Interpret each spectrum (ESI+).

{"title": 1, "prec_mz": 124.9996, "peaks": [[98.9841,100,"H4O4P+ (loss of C2H2)"],[45.0339,75,"C2H5O+ (loss of HPO3)"],[80.9733,45,"H2O3P+ (loss of C2H4O)"],[42.0338,8],[62.9622,7],[125.0000,4,"C2H6O4P+ precursor"]]}
ID: Likely formula C2H5O4P ([M+H]+, ion C2H6O4P+). Estimated probability 0.74. Observed at 4.7 min.
Structure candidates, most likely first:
- O=P1(O)OCCO1 as [M+H]+ 0.22
- 2-Hydroxyethyl phosphate, O=P(O)(O)OCCO as [M+H-H2O]+ 0.08
- other 0.70

{"title": 2, "charge_state": "1+", "prec_mz": 554.3913, "peaks": [[496.3379,100,"C24H51NO7P+ (loss of C2H6N2)"],[104.1071,65,"C5H14NO+"],[184.0736,30],[497.3412,7],[454.2896,5,"C21H45NO7P+ (loss of C5H12N2)"],[371.1596,4],[111.1161,4,"C8H15+"],[97.0632,4],[45.0453,4],[221.1329,4]]}
ID: Ion formula probably C26H57N3O7P+. Estimated probability 0.72. Observed at 5.1 min.

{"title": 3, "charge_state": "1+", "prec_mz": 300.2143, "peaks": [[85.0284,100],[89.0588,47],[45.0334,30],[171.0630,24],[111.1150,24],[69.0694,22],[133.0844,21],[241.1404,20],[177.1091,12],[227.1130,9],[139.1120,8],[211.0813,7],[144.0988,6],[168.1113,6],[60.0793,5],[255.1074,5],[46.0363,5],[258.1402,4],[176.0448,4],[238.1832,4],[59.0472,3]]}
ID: Neutral losses: C3H9N to 241.1404. Low-mass fragments fit 89.0588 C4H9O2+, 85.0284 C4H5O2+, 69.0694 C5H9+, 45.0334 C2H5O+. Observed at 4.9 min.

{"title": 4, "charge_state": "1+", "prec_mz": 534.2959, "peaks": [[104.1071,100,"C5H14NO+"],[534.2968,78,"C24H50KNO7P+ precursor"],[475.2184,52,"C21H41KO7P+ (loss of C3H9N)"],[184.0750,44],[60.0802,17,"C3H10N+"],[105.1092,17],[133.0842,13],[347.2173,12],[103.0378,12,"C4H7O3+"],[146.9782,10],[222.1532,9],[235.1116,7],[476.2059,5],[517.2668,4],[518.4236,3]]}
ID: A weak lead: LPC 16:0, C24H50NO7P, [M+K]+. Estimated probability 0.52. Observed at 5.0 min.

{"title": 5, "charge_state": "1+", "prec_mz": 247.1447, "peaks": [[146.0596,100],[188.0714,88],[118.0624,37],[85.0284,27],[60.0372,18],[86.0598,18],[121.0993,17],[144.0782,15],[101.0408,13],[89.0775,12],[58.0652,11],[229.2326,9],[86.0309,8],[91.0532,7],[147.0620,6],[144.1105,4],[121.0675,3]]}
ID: Neutral losses: C3H9N to 188.0714. Low-mass fragments fit 91.0532 C7H7+, 86.0598 C4H8NO+, 85.0284 C4H5O2+, 58.0652 C3H8N+. Observed at 5.3 min.

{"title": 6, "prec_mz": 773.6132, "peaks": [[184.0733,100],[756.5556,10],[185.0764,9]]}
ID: Likely the lipid SM 38:2;O3 (C43H85N2O7P, [M+H]+). Estimated probability 0.86. Observed at 4.7 min.

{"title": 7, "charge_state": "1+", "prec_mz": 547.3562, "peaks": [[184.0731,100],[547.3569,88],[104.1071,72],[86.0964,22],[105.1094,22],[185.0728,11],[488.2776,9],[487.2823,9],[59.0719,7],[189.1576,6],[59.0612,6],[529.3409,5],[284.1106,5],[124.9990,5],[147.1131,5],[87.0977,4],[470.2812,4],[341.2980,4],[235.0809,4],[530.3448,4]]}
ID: Low-mass fragments fit 104.1071 C5H14NO+, 86.0964 C5H12N+. Observed at 4.7 min.

{"title": 8, "charge_state": "1+", "prec_mz": 804.5724, "peaks": [[184.0732,100],[786.5921,56],[185.0757,10],[86.0965,6,"C5H12N+"],[291.2044,6],[45.0449,5],[787.6107,5],[730.5169,4],[746.5370,4],[59.0721,3],[746.4827,3]]}
ID: A weak lead: PS 37:1, C43H82NO10P, [M+H]+. Estimated probability 0.63. Observed at 5.4 min.

{"title": 9, "charge_state": "1+", "prec_mz": 124.0863, "peaks": [[124.0866,100,"C6H10N3+ precursor"],[83.0592,36,"C4H7N2+ (loss of C2H3N)"],[80.0497,29,"C5H6N+ (loss of CH4N2)"],[43.0189,26],[41.0400,20],[42.0341,17,"C2H4N+ (loss of C4H6N2)"],[106.0635,13],[97.0732,12],[67.0535,12,"C5H7+ (loss of CH3N3)"],[78.0311,7],[107.0706,5],[83.0992,2]]}
ID: Ion formula probably C6H10N3+. Estimated probability 0.75. Observed at 5.1 min.

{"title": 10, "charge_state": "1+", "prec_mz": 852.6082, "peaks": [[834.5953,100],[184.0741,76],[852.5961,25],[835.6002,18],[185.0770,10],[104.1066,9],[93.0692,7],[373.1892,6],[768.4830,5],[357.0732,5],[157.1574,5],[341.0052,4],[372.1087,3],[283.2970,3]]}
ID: Neutral losses: H2O to 834.5953. Low-mass fragments fit 104.1066 C5H14NO+, 93.0692 C7H9+. Observed at 4.8 min.

{"title": 11, "charge_state": "1+", "prec_mz": 820.5475, "peaks": [[820.5490,100,"C46H79NO9P+ precursor"],[184.0735,55],[802.5419,24],[761.4706,19,"C43H70O9P+ (loss of C3H9N)"],[97.1009,9,"C7H13+"],[637.4745,8,"C41H66O3P+ (loss of C5H13NO6)"],[126.1366,7],[802.4069,7],[89.0433,6],[803.5412,5],[762.4786,5],[59.0482,5,"C3H7O+"],[86.0956,4,"C5H12N+"],[124.9987,4,"C2H6O4P+"],[279.1729,4,"C20H23O+"],[785.4408,4],[322.1252,3,"C9H25NO9P+"],[776.5554,3,"C45H79NO7P+ (loss of CO2)"],[762.5721,3],[762.6085,3],[272.9698,2],[659.5053,2]]}
ID: A weak lead: PC 38:7;O, C46H78NO9P, [M+H]+. Estimated probability 0.70. Observed at 5.1 min.

{"title": 12, "charge_state": "1+", "prec_mz": 804.5548, "peaks": [[184.0734,100],[804.5522,78,"C44H80NNaO8P+ precursor"],[786.5899,52],[185.0725,11],[86.0938,9],[146.9804,6,"C2H5NaO4P+"],[746.5667,4],[745.5300,4],[769.7143,4],[621.4824,4],[478.3248,4],[760.5816,3],[591.3537,3]]}
ID: Ion formula probably C44H80NNaO8P+. Likely class: Glycerophospholipids. Estimated probability 0.69. Observed at 5.1 min.

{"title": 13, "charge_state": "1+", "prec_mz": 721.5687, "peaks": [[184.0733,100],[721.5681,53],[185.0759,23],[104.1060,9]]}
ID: Low-mass fragments fit 104.1060 C5H14NO+. Formula candidates: C42H77N2O7+, score 0.09. Observed at 4.8 min.

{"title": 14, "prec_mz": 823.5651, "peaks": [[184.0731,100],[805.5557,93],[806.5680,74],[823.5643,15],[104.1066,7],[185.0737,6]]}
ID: Neutral losses: H2O to 805.5557. Low-mass fragments fit 104.1066 C5H14NO+. Observed at 4.9 min.

{"title": 15, "charge_state": "1+", "prec_mz": 826.5922, "peaks": [[808.5842,100,"C46H83NO8P+ (loss of H2O)"],[184.0734,72],[826.5870,21,"C46H85NO9P+ precursor"],[809.5864,18],[809.6565,4]]}
ID: Likely formula C46H84NO9P ([M+H]+, ion C46H85NO9P+). Likely class: Glycerophospholipids. Estimated probability 0.85. Observed at 4.6 min.

{"title": 16, "charge_state": "1+", "prec_mz": 742.5681, "peaks": [[184.0735,100],[742.5728,65,"C42H81NO7P+ precursor"],[601.5190,22,"C39H69O4+ (loss of C3H12NO3P)"],[602.5219,6],[62.0583,6],[56.0507,3],[185.0770,3]]}
ID: Likely formula C42H80NO7P ([M+H]+, ion C42H81NO7P+). Likely class: Glycerophospholipids. Estimated probability 0.86. Observed at 4.5 min.

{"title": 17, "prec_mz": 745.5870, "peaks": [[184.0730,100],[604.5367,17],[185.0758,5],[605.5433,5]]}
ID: Formula candidates: C41H82N2O7P+, score 0.09. Observed at 5.0 min.

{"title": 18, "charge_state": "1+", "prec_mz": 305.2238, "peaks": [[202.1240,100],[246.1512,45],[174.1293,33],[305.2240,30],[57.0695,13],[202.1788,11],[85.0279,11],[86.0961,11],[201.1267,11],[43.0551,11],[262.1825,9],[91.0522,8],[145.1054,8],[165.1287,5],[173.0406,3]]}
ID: Neutral losses: C3H9N to 246.1512. Low-mass fragments fit 86.0961 C5H12N+, 85.0279 C4H5O2+, 57.0695 C4H9+. Observed at 4.8 min.

{"title": 19, "charge_state": "1+", "prec_mz": 828.6070, "peaks": [[184.0730,100],[810.5964,73,"C46H85NO8P+ (loss of H2O)"],[828.6024,28,"C46H87NO9P+ precursor"],[811.5956,27],[76.0760,18,"C3H10NO+"],[185.0787,14],[186.0777,5],[725.5674,5],[685.3538,5],[86.0950,3],[726.5648,3]]}
ID: Likely the lipid PC 38:3;O (C46H86NO9P, [M+H]+). Estimated probability 0.71. Observed at 5.4 min.

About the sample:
Species: Homo sapiens
Acquired on: 6545 Q-TOF LC/MS
Study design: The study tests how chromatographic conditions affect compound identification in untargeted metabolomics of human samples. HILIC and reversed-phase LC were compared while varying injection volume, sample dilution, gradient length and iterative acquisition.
Sample metadata: dose: 10 uL injection
Data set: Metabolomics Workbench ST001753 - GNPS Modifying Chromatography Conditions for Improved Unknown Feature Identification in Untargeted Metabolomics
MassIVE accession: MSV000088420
